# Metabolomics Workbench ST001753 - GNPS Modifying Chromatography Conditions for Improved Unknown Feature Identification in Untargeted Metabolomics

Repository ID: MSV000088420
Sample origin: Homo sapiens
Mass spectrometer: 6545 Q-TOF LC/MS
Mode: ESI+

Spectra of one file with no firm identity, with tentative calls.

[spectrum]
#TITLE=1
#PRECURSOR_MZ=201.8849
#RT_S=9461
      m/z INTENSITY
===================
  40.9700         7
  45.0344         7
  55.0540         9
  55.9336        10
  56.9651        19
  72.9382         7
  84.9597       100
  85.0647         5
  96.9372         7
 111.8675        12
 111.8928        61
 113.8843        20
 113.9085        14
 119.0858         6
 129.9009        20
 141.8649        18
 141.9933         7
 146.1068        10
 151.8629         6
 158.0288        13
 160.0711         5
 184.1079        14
Likely inorganic or metal-containing ion. (p = 0.65)

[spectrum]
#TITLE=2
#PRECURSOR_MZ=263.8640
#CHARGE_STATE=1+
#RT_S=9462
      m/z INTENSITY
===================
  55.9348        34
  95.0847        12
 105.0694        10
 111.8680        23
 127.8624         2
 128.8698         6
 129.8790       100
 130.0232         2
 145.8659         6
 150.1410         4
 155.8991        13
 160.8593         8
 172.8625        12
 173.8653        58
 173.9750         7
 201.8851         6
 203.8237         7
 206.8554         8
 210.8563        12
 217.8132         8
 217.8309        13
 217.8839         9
Likely inorganic or metal-containing ion. (p = 0.65)

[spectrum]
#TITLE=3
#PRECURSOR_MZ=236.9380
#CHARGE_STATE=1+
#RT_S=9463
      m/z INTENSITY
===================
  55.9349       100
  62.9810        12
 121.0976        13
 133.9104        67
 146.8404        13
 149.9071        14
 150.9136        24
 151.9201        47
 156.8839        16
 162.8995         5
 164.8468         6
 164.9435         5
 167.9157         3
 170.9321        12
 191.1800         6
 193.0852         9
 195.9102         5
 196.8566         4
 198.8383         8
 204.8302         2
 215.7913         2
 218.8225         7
Likely inorganic or metal-containing ion. (p = 0.80)
